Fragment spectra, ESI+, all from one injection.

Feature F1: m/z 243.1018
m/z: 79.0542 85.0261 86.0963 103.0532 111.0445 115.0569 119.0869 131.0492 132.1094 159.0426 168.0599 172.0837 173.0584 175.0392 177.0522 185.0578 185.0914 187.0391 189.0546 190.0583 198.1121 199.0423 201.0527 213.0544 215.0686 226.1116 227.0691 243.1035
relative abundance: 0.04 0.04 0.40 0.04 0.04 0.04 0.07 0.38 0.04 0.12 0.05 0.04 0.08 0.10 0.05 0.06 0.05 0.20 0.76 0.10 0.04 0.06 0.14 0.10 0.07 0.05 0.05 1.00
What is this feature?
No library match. Formula: undetermined. Losses from the precursor: C4H8 to 187.0391, C5H8 to 175.0392. Fragments with one fitting formula: 111.0445 C6H7O2+, 86.0963 C5H12N+, 79.0542 C6H7+. tR 98 s.

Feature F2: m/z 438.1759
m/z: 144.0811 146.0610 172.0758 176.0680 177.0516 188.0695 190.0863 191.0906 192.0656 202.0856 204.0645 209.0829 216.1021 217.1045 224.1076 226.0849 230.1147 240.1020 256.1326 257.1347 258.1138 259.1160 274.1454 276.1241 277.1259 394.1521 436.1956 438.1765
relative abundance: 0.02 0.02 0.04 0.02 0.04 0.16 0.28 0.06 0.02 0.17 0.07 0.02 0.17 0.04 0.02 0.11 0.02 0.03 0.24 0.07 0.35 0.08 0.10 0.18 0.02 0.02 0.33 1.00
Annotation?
Ion formula probably C21H28NO9+. Estimated probability 0.51. tR 99 s.
Assigned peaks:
438.1765 C21H28NO9+ precursor
276.1241 C15H18NO4+
258.1138 C15H16NO3+
256.1326 C16H18NO2+
240.1020 C15H14NO2+
224.1076 C15H14NO+
216.1021 C13H14NO2+
202.0856 C12H12NO2+
192.0656 C10H10NO3+
190.0863 C11H12NO2+
172.0758 C11H10NO+
146.0610 C9H8NO+
144.0811 C10H10N+

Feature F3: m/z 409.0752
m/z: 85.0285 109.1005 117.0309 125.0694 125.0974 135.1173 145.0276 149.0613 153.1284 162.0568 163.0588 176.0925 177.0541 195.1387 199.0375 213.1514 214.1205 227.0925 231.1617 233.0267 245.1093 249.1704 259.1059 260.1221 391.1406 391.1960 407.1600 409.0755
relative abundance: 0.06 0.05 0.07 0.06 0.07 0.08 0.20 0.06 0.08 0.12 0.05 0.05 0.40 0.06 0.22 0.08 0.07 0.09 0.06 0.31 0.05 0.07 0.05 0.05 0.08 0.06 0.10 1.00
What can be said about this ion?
Ion formula probably C16H18NaO11+. Estimated probability 0.60. tR 101 s.
Assigned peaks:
409.0755 C16H18NaO11+ precursor
233.0267 C6H10NaO8+
227.0925 C11H15O5+
199.0375 C10H8NaO3+
177.0541 C10H9O3+
145.0276 C9H5O2+
135.1173 C10H15+
117.0309 C6H6NaO+
109.1005 C8H13+
85.0285 C4H5O2+
Structure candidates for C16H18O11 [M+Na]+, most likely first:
0.20 O-Feruloylgalactaric acid, COc1cc(C=CC(=O)OC(C(=O)O)C(O)C(O)C(O)C(=O)O)ccc1O
0.80 other

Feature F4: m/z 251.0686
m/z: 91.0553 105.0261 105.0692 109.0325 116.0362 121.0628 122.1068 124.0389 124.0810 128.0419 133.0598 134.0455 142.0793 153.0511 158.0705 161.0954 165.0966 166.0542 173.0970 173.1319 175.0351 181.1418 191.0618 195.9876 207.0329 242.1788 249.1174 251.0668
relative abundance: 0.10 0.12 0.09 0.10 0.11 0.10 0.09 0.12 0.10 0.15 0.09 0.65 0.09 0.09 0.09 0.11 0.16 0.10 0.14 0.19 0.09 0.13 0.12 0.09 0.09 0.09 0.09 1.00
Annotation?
Ion formula probably C14H12NaO3+. This scan alone may not settle the call. Much of the strong signal is not assigned to this ion. tR 102 s.

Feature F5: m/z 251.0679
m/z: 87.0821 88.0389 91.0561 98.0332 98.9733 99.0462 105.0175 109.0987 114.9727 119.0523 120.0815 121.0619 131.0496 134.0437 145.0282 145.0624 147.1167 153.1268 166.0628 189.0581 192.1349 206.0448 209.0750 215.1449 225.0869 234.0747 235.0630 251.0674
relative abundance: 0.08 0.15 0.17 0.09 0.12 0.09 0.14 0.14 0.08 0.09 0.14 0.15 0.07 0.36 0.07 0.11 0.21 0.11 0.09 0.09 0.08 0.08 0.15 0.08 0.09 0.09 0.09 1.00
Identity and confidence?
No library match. Formula: undetermined. Fragments with one fitting formula: 120.0815 C8H10N+, 88.0389 C3H6NO2+. tR 103 s.

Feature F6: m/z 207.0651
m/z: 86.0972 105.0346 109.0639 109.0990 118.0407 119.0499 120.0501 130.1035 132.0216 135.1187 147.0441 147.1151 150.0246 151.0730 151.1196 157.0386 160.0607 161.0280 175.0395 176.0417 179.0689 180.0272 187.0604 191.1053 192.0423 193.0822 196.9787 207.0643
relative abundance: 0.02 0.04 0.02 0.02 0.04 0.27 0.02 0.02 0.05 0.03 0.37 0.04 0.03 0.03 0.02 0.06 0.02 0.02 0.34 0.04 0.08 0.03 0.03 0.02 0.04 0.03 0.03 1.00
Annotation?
Likely Sinapic acid, COc1cc(C=CC(=O)O)cc(OC)c1O (C11H12O5, [M+H-H2O]+). This scan alone may not settle the call. Estimated probability 0.83. tR 104 s.
Assigned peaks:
207.0643 C11H11O4+ precursor
175.0395 C10H7O3+ loss of CH4O
147.0441 C9H7O2+ coumaroyl acylium
119.0499 C8H7O+ loss of C3H4O3
118.0407 C8H6O+•
109.0639 C7H9O+ loss of C4H2O3
Structure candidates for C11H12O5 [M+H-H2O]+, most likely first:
0.83 Sinapic acid, COc1cc(C=CC(=O)O)cc(OC)c1O
0.17 other

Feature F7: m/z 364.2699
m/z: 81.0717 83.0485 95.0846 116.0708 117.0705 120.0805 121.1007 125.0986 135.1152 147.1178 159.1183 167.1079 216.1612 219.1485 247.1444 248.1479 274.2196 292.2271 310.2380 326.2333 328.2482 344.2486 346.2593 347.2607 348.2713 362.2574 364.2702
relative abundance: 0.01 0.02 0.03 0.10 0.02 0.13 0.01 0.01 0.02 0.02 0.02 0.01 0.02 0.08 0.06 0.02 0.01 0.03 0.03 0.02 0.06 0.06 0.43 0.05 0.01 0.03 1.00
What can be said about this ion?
Ion C18H38NO6+, likely [M+H]+ of C18H37NO6; structure open. This scan alone may not settle the call. Estimated probability 0.92. tR 105 s.
Assigned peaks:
364.2702 C18H38NO6+ precursor
346.2593 C18H36NO5+ loss of H2O
328.2482 C18H34NO4+ loss of 2 H2O
310.2380 C18H32NO3+ loss of 3 H2O
292.2271 C18H30NO2+ loss of H8O4
147.1178 C11H15+
120.0805 C8H10N+
116.0708 C5H10NO2+
95.0846 C7H11+
Structure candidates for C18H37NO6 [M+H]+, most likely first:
0.10 OCCCC(O)CCCCCCCCC(O)C1NC(CO)C(O)C1O
0.04 OCCCC(O)C(O)CCCCCCCCC1NC(CO)C(O)C1O
0.04 OCCCCC(O)CCCCCCCC(O)C1NC(CO)C(O)C1O (in silico)
0.82 other

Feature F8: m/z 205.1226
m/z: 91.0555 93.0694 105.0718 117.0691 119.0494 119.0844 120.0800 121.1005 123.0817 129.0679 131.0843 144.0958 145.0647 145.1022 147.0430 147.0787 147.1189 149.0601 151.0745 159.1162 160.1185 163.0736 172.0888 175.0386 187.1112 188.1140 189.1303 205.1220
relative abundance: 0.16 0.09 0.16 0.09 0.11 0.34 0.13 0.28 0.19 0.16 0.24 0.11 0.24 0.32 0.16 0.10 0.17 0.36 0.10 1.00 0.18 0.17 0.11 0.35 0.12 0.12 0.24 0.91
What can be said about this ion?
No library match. Formula: undetermined. Losses from the precursor: H2O to 187.1112, CH2O2 to 159.1162, C4H8 to 149.0601, C2H4O2 to 145.1022. Fragments with one fitting formula: 159.1162 C12H15+, 121.1005 C9H13+, 93.0694 C7H9+. tR 108 s.

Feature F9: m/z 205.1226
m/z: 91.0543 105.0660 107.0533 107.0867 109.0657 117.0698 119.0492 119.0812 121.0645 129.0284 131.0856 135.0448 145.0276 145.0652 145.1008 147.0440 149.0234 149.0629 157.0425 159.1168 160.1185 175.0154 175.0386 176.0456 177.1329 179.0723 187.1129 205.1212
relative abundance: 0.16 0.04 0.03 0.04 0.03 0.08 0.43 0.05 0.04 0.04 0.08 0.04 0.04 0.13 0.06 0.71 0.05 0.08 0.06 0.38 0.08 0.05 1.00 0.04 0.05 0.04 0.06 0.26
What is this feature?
Composition C13H17O2+; not identified further. Estimated probability 0.97. tR 111 s.
Assigned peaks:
205.1212 C13H17O2+ precursor
159.1168 C12H15+ loss of CH2O2
147.0440 C9H7O2+ loss of C4H10
145.1008 C11H13+ loss of C2H4O2
145.0652 C10H9O+ loss of C3H8O
131.0856 C10H11+ loss of C3H6O2
119.0492 C8H7O+ loss of C5H10O
117.0698 C9H9+ loss of C4H8O2
91.0543 C7H7+

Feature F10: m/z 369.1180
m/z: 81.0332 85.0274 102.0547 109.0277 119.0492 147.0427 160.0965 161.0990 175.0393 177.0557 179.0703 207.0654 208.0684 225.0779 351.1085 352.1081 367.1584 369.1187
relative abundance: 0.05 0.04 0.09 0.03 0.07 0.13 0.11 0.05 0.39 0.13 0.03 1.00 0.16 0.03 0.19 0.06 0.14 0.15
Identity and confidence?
Ion C17H21O9+, likely [M+H]+ of C17H20O9; structure open. This scan alone may not settle the call. Estimated probability 0.76. tR 112 s.
Assigned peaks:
369.1187 C17H21O9+ precursor
351.1085 C17H19O8+ loss of H2O
207.0654 C11H11O4+
177.0557 C10H9O3+
175.0393 C10H7O3+
119.0492 C8H7O+
81.0332 C5H5O+

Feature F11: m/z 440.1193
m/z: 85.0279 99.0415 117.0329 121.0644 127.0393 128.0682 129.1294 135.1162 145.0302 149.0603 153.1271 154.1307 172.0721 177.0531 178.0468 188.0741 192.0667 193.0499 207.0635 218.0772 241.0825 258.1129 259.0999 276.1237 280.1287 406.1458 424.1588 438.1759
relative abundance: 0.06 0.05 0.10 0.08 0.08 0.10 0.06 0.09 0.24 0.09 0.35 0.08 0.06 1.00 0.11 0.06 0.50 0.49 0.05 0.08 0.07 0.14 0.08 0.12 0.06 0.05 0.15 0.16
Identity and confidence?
Ion formula probably C19H22NO11+. This scan alone may not settle the call. tR 112 s.

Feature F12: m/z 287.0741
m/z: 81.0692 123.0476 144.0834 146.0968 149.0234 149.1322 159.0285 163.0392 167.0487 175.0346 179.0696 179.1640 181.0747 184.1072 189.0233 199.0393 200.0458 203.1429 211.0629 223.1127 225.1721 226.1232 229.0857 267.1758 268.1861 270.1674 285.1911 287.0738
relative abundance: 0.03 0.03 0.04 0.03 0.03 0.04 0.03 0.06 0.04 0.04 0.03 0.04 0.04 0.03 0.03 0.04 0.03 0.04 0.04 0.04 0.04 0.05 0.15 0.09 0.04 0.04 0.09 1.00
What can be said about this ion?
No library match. Formula: undetermined. Fragments with one fitting formula: 81.0692 C6H9+. tR 115 s.

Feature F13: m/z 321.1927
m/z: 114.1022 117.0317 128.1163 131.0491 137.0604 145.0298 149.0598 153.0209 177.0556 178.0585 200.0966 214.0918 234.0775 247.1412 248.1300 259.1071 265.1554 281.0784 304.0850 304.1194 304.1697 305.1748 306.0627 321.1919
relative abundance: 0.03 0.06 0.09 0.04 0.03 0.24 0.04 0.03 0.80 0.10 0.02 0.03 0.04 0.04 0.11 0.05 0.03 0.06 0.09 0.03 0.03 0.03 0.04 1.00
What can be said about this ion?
Ion C16H25N4O3+, likely [M+H]+ of C16H24N4O3; structure open. This scan alone may not settle the call. Estimated probability 0.70. tR 115 s.
Assigned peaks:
321.1919 C16H25N4O3+ precursor
265.1554 C14H21N2O3+ loss of C2H4N2
177.0556 C10H9O3+
149.0598 C9H9O2+
131.0491 C9H7O+
Structure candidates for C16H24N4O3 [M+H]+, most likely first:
0.08 COc1cc(C=CC(=O)NCCCCCNC(=N)N)ccc1O (in silico)
0.05 CNCCCCN=C(N)NC(=O)C=Cc1ccc(O)c(OC)c1
0.87 other

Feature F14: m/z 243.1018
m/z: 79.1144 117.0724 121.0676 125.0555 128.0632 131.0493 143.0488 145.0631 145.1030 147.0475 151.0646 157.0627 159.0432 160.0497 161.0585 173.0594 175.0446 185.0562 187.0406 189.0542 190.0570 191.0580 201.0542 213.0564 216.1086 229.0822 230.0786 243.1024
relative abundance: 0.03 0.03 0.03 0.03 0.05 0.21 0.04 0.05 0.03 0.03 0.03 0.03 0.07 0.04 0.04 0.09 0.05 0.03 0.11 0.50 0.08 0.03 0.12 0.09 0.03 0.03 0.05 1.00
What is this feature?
Composition C15H15O3+; not identified further. This scan alone may not settle the call. Estimated probability 0.98. tR 115 s.
Assigned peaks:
243.1024 C15H15O3+ precursor
201.0542 C12H9O3+ loss of C3H6
189.0542 C11H9O3+ loss of C4H6
173.0594 C11H9O2+ loss of C4H6O
159.0432 C10H7O2+ loss of C5H8O
143.0488 C10H7O+
131.0493 C9H7O+
Structure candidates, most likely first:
0.19 Auraptenol, C=C(C)C(O)Cc1c(OC)ccc2ccc(=O)oc12 as [M+H-H2O]+
0.05 Meranzin, COc1ccc2ccc(=O)oc2c1CC(O)C(C)(C)O as [M+H-2H2O]+
0.76 other

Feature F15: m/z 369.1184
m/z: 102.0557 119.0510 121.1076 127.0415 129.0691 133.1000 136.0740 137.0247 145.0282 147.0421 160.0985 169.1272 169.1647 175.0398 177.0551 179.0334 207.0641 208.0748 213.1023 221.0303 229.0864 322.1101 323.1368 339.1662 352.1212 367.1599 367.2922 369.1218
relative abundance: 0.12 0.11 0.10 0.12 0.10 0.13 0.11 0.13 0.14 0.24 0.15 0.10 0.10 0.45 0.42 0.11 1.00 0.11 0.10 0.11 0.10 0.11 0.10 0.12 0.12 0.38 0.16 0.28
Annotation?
Ion C17H21O9+, likely [M+H]+ of C17H20O9; structure open. tR 115 s.

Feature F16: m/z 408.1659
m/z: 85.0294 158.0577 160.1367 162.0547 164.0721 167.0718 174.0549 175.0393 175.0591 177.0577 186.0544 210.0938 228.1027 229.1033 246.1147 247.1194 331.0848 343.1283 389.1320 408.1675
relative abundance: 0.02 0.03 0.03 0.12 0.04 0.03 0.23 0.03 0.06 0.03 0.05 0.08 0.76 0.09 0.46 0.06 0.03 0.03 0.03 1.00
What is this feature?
Ion C20H26NO8+, likely [M+H]+ of C20H25NO8; structure open. This scan alone may not settle the call. Estimated probability 0.74. tR 116 s.
Assigned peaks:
408.1675 C20H26NO8+ precursor
228.1027 C14H14NO2+
186.0544 C11H8NO2+
174.0549 C10H8NO2+
162.0547 C9H8NO2+

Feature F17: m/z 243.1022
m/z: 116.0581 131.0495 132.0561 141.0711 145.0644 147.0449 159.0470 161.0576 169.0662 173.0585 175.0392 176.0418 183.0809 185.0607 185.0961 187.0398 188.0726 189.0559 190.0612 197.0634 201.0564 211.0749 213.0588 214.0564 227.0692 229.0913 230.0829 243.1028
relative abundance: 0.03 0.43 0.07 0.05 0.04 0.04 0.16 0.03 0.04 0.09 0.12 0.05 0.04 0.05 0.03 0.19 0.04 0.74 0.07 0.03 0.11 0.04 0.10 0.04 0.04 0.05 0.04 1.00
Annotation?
Composition C15H15O3+; not identified further. This scan alone may not settle the call. tR 116 s.

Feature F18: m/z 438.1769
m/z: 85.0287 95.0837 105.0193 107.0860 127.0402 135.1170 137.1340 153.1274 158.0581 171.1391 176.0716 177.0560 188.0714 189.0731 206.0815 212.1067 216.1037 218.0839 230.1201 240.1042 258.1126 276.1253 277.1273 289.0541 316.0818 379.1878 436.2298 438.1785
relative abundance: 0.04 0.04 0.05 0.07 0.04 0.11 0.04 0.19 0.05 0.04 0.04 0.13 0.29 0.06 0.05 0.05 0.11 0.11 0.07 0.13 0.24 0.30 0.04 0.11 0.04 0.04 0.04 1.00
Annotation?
Ion C21H28NO9+, likely [M+H]+ of C21H27NO9; structure open. tR 117 s.

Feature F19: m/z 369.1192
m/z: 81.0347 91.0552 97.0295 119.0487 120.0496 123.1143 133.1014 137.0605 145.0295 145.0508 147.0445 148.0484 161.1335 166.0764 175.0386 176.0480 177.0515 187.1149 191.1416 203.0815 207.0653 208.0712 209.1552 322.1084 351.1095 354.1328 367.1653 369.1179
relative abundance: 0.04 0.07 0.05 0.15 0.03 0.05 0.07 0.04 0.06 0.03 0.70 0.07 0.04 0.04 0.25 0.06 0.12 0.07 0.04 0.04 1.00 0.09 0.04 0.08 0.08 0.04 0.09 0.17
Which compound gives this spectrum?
Ion C17H21O9+, likely [M+H]+ of C17H20O9; structure open. This scan alone may not settle the call. Estimated probability 0.75. tR 118 s.
Assigned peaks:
369.1179 C17H21O9+ precursor
207.0653 C11H11O4+
175.0386 C10H7O3+
161.1335 C12H17+
147.0445 C9H7O2+
133.1014 C10H13+
119.0487 C8H7O+
97.0295 C5H5O2+
91.0552 C7H7+

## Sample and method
Source: Citrus sinensis
Mass spectrometer: maXis 4G
Preparation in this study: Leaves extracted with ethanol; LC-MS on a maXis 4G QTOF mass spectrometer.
Material: leaf
Method: maXis 4G LC-MS
Extract: ethanol
Project: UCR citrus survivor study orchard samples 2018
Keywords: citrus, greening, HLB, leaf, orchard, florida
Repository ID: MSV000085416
